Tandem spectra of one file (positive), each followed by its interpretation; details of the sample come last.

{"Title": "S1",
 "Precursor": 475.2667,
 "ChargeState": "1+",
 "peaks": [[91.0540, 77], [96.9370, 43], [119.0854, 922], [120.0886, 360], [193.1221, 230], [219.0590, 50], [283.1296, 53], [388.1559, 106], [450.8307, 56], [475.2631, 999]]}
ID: Likely formula C25H40O7 ([M+Na]+, ion C25H40NaO7+). This ion alone may not settle the call. tR 301 s.
Peaks: 91.0540 C7H7+; 119.0854 C9H11+; 193.1221 C12H17O2+; 283.1296 C16H20NaO3+ (C9H20O4 lost); 475.2631 C25H40NaO7+ precursor

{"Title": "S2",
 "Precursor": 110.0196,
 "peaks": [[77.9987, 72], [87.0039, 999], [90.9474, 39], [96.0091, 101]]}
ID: Reads as magnesium adduct ion (MgC2H4N3O+). tR 304 s.

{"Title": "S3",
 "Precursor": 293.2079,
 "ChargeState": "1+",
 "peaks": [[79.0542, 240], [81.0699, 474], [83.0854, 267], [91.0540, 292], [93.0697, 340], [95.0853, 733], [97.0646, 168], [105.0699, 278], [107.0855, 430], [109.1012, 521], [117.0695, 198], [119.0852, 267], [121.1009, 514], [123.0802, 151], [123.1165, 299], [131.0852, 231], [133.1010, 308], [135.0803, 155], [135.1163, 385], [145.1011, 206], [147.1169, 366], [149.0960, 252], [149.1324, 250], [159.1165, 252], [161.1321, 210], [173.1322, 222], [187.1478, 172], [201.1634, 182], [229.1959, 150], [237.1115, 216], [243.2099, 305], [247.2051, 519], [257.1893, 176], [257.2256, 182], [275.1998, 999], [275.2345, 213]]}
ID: Low-mass fragments fit 123.1165 C9H15+, 109.1012 C8H13+, 97.0646 C6H9O+, 95.0853 C7H11+, 93.0697 C7H9+, 91.0540 C7H7+, 83.0854 C6H11+, 81.0699 C6H9+, 79.0542 C6H7+. Often a marker: 91.0540 (benzyl or tropylium); isomers are possible. tR 304 s.

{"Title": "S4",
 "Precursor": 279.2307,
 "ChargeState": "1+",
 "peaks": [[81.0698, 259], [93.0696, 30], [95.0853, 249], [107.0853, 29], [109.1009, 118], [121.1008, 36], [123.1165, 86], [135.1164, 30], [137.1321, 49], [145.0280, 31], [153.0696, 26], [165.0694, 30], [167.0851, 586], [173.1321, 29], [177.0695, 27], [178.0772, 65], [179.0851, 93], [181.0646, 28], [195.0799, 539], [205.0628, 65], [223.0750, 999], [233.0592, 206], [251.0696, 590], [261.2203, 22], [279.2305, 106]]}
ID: The ion is C18H31O2+. A better scan would help confirm this. Much of the strong signal is not assigned to this ion. tR 305 s.

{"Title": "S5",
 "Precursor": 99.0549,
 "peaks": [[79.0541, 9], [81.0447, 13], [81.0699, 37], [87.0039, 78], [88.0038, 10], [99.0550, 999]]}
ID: Likely formula C4H6N2O ([M+H]+, ion C4H7N2O+). tR 305 s.

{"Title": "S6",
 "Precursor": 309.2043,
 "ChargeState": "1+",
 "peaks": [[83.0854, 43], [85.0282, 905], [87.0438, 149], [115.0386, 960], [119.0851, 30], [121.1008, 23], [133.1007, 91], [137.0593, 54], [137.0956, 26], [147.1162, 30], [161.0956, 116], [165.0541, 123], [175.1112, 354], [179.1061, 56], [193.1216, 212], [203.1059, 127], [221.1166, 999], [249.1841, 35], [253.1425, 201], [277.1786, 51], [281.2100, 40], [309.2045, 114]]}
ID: Likely formula C18H28O4 ([M+H]+, ion C18H29O4+). tR 307 s.
Peaks: 83.0854 C6H11+; 85.0282 C4H5O2+; 87.0438 C4H7O2+; 115.0386 C5H7O3+ (C13H22O lost); 133.1007 C10H13+ (C8H16O4 lost); 137.0593 C8H9O2+ (C10H20O2 lost); 161.0956 C11H13O+ (C7H16O3 lost); 165.0541 C9H9O3+ (C9H20O lost); 175.1112 C12H15O+ (C6H14O3 lost); 179.1061 C11H15O2+ (C7H14O2 lost); 193.1216 C12H17O2+ (C6H12O2 lost); 221.1166 C13H17O3+ (C5H12O lost); 253.1425 C14H21O4+ (C4H8 lost); 277.1786 C17H25O3+ (CH4O lost); 281.2100 C17H29O3+ (CO lost); 309.2045 C18H29O4+ precursor

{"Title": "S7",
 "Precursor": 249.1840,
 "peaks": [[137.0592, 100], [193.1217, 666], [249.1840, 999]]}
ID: [M+H]+ of C16H24O2, probably 3',5'-Bis(tert-butyl)-4'-hydroxyacetophenone, CC(=O)c1cc(C(C)(C)C)c(O)c(C(C)(C)C)c1. tR 308 s.
Possible structures for C16H24O2 [M+H]+ (probability): 3',5'-Bis(tert-butyl)-4'-hydroxyacetophenone, CC(=O)c1cc(C(C)(C)C)c(O)c(C(C)(C)C)c1 (0.86); 1-(3,5-dibutyl-4-hydroxyphenyl)ethanone, CCCCc1cc(C(C)=O)cc(CCCC)c1O (0.04); something else (0.10)
Peaks: 137.0592 C8H9O2+ (C8H16 lost); 193.1217 C12H17O2+ from *c1cc(C(C)=O)cc(C(C)(C)C)c1O; 249.1840 C16H25O2+ precursor

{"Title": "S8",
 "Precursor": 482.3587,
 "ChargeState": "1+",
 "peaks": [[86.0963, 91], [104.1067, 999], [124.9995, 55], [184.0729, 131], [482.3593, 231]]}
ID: Likely the lipid LPC O-16:0 (C24H52NO6P, [M+H]+). tR 309 s.
Peaks: 86.0963 C5H12N+; 104.1067 C5H14NO+; 124.9995 C2H6O4P+; 184.0729 C5H15NO4P+; 482.3593 C24H53NO6P+ precursor

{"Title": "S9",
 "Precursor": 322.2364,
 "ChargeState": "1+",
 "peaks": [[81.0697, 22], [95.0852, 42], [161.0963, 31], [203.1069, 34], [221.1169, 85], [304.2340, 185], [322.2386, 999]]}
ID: Tentative composition C19H32NO3+. A better scan would help confirm this. tR 312 s.

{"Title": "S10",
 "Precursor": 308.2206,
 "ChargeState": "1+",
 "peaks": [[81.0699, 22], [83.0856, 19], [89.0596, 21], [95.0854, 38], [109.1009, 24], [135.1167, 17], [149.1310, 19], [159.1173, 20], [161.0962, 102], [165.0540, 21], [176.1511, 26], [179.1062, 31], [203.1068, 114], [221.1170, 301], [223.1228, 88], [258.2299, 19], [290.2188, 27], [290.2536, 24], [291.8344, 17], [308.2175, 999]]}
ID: Formula candidates: C18H30NO3+ 0.54. The first would be C18H29NO3 as [M+H]+. If C18H30NO3+: assigned ions: 221.1170 C13H17O3+, 179.1062 C11H15O2+, 165.0540 C9H9O3+, 161.0962 C11H13O+, 159.1173 C12H15+, 135.1167 C10H15+, 109.1009 C8H13+, 95.0854 C7H11+, 83.0856 C6H11+, 81.0699 C6H9+. tR 312 s.

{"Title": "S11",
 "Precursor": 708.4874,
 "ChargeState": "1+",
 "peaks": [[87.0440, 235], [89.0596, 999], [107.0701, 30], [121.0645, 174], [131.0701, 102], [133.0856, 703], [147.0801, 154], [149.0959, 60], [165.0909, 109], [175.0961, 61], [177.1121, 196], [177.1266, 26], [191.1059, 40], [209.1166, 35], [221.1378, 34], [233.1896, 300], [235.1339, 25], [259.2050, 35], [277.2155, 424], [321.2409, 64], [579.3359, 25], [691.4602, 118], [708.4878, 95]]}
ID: [M+NH4]+ of C36H66O12; best candidate, uncertain: Octoxynol-11, CC(C)(C)CC(C)(C)c1ccc(OCCOCCOCCOCCOCCOCCOCCOCCOCCOCCOCCO)cc1. tR 313 s.
Possible structures for C36H66O12 [M+NH4]+ (probability): Octoxynol-11, CC(C)(C)CC(C)(C)c1ccc(OCCOCCOCCOCCOCCOCCOCCOCCOCCOCCOCCO)cc1 (0.58); CCCCCCCCc1ccc(OCCOCCOCCOCCOCCOCCOCCOCCOCCOCCOCCO)cc1 (0.08); something else (0.34)
Peaks: 87.0440 C4H7O2+; 89.0596 C4H9O2+; 121.0645 C8H9O+; 131.0701 C6H11O3+; 133.0856 C6H13O3+; 147.0801 C10H11O+; 149.0959 C10H13O+; 165.0909 C10H13O2+; 175.0961 C8H15O4+; 177.1121 C8H17O4+; 191.1059 C12H15O2+; 233.1896 C16H25O+; 277.2155 C18H29O2+; 321.2409 C20H33O3+; 691.4602 C36H67O12+ (NH3 lost); 708.4878 C36H70NO12+ precursor

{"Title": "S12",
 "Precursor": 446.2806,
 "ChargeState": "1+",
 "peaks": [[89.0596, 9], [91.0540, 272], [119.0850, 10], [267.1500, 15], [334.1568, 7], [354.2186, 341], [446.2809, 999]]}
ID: [M]+ of C27H41ClNO2; best candidate, uncertain: Strepthonium A, CC(C)(C)CC(C)(C)c1ccc(OCCOCC[N+](C)(C)Cc2ccccc2)c(Cl)c1. tR 315 s.
Possible structures for C27H41ClNO2 [M]+ (probability): Strepthonium A, CC(C)(C)CC(C)(C)c1ccc(OCCOCC[N+](C)(C)Cc2ccccc2)c(Cl)c1 (0.65); something else (0.35)
Peaks: 91.0540 C7H7+; 267.1500 C16H24ClO+ (C11H17NO lost); 354.2186 C20H33ClNO2+ (C7H8 lost); 446.2809 C27H41ClNO2+ precursor

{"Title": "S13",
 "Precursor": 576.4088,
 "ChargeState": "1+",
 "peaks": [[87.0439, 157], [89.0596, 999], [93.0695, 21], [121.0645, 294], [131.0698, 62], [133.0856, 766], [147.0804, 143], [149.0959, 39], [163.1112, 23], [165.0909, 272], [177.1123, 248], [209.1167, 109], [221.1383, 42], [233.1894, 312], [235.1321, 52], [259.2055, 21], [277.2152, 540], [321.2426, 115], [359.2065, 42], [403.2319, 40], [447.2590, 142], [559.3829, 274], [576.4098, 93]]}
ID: [M+NH4]+ of C30H54O9; best candidate, uncertain: Anapoe-X-114, CC(C)(C)CC(C)(C)c1ccc(OCCOCCOCCOCCOCCOCCOCCOCCO)cc1. tR 315 s.
Possible structures for C30H54O9 [M+NH4]+ (probability): Anapoe-X-114, CC(C)(C)CC(C)(C)c1ccc(OCCOCCOCCOCCOCCOCCOCCOCCO)cc1 (0.53); CCCCCCCCc1ccc(OCCOCCOCCOCCOCCOCCOCCOCCO)cc1 (0.11); something else (0.36)
Peaks: 87.0439 C4H7O2+; 89.0596 C4H9O2+; 121.0645 C8H9O+; 131.0698 C6H11O3+; 133.0856 C6H13O3+; 147.0804 C10H11O+; 165.0909 C10H13O2+; 177.1123 C8H17O4+; 209.1167 C12H17O3+; 221.1383 C10H21O5+; 233.1894 C16H25O+; 235.1321 C14H19O3+; 277.2152 C18H29O2+; 359.2065 C18H31O7+; 447.2590 C22H39O9+ (C8H19N lost); 559.3829 C30H55O9+ (NH3 lost); 576.4098 C30H58NO9+ precursor

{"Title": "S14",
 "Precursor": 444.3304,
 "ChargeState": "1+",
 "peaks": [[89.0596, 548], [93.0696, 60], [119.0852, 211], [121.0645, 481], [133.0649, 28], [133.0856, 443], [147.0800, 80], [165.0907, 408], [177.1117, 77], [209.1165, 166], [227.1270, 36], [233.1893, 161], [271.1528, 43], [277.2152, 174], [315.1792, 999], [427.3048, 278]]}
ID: [M+NH4]+ of C24H42O6, probably CC(C)(C)CC(C)(C)c1ccc(OCCOCCOCCOCCOCCO)cc1. Class: Benzene and substituted derivatives. tR 317 s.
Possible structures for C24H42O6 [M+NH4]+ (probability): CC(C)(C)CC(C)(C)c1ccc(OCCOCCOCCOCCOCCO)cc1 (0.76); something else (0.24)
Peaks: 93.0696 C7H9+; 119.0852 C9H11+; 121.0645 C8H9O+; 147.0800 C10H11O+; 165.0907 C10H13O2+; 209.1165 C12H17O3+; 233.1893 C16H25O+ from *CCOc1ccc(C(C)(C)CC(C)(C)C)cc1; 271.1528 C14H23O5+ (C10H23NO lost); 315.1792 C16H27O6+ from *c1ccc(OCCOCCOCCOCCOCCO)cc1; 427.3048 C24H43O6+ (NH3 lost)

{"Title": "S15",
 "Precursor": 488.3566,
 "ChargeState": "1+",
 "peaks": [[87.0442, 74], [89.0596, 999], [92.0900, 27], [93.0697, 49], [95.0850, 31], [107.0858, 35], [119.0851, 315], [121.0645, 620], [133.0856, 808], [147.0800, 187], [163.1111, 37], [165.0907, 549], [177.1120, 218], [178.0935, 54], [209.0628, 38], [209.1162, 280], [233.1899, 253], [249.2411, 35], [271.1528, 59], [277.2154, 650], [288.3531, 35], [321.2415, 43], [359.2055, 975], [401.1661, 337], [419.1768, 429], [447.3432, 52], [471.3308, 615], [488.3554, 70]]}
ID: [M+NH4]+ of C26H46O7, probably CC(C)(C)CC(C)(C)c1ccc(OCCOCCOCCOCCOCCOCCO)cc1. tR 317 s.
Possible structures for C26H46O7 [M+NH4]+ (probability): CC(C)(C)CC(C)(C)c1ccc(OCCOCCOCCOCCOCCOCCO)cc1 (0.76); something else (0.24)
Peaks: 87.0442 C4H7O2+; 93.0697 C7H9+; 119.0851 C9H11+; 121.0645 C8H9O+; 147.0800 C10H11O+; 165.0907 C10H13O2+; 209.1162 C12H17O3+; 233.1899 C16H25O+ from *CCOc1ccc(C(C)(C)CC(C)(C)C)cc1; 271.1528 C14H23O5+; 359.2055 C18H31O7+ from *c1ccc(OCCOCCOCCOCCOCCOCCO)cc1; 471.3308 C26H47O7+ (NH3 lost); 488.3554 C26H50NO7+ precursor

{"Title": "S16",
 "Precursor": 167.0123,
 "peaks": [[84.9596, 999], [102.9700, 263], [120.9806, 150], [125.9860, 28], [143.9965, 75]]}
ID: Reads as inorganic or metal-containing ion. tR 323 s.

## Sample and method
Organism: Homo sapiens
Acquired on: Q Exactive
Extract: methanol-water (1:1)
Method: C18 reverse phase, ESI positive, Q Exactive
Material: tooth powder
Clinical group: no disease reported
Project: phase2 1000 teeth
